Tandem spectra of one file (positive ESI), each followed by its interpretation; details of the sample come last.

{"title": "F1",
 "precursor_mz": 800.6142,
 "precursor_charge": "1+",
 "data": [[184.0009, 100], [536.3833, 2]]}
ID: Tentative composition C45H87NO8P+. Class: Glycerophospholipids. RT = 21.6 min

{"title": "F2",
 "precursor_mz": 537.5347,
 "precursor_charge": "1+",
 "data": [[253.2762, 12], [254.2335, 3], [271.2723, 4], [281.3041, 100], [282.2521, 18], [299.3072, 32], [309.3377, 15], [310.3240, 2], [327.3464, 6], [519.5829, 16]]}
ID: Ion formula C34H69N2O2+; adduct and structure open. A better scan would help confirm this. Some main peaks are unassigned, so the spectrum may be mixed. RT = 21.8 min

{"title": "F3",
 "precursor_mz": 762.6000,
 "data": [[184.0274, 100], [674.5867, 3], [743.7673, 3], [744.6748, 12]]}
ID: Tentative composition C42H85NO8P+. A better scan would help confirm this. RT = 21.8 min

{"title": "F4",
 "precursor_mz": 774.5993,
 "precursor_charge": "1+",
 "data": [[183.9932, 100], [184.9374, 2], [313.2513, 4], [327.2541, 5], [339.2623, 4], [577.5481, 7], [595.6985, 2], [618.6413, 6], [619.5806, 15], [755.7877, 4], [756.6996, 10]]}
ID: Tentative composition C43H85NO8P+. A better scan would help confirm this. RT = 21.9 min

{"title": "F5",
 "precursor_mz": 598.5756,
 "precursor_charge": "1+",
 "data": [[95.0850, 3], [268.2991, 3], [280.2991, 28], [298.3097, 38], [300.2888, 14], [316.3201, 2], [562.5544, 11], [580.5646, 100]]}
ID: Losses from the precursor: H2O to 580.5646, 2 H2O to 562.5544. A weak lead: Cer 37:0;O3, C37H75NO4, [M+H]+. RT = 21.9 min

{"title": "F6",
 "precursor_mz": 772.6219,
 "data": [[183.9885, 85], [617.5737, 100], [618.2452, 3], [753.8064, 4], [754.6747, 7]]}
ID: Tentative composition C44H87NO7P+. A better scan would help confirm this. RT = 22.0 min

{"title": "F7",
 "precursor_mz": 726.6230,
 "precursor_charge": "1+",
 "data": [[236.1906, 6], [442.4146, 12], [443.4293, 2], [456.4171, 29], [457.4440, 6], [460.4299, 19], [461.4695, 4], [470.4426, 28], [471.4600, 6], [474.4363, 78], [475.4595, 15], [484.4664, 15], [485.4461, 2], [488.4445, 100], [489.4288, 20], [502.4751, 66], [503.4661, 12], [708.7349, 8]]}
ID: Ion formula C43H84NO7+; adduct and structure open. Class: Glycerolipids. A better scan would help confirm this. RT = 22.0 min

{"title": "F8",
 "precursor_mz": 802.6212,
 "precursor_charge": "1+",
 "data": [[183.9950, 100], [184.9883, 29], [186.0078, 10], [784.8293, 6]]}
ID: Tentative composition C45H87NO8P+. The selected precursor is its M+2 isotope peak. RT = 22.0 min

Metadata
Source given for the study: soil microbial community
Instrument: LTQ Orbitrap Velos Pro
Material: arid grassland soil
Method: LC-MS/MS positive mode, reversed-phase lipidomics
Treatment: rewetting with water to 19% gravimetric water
Time: 10 min after wet-up
Dataset: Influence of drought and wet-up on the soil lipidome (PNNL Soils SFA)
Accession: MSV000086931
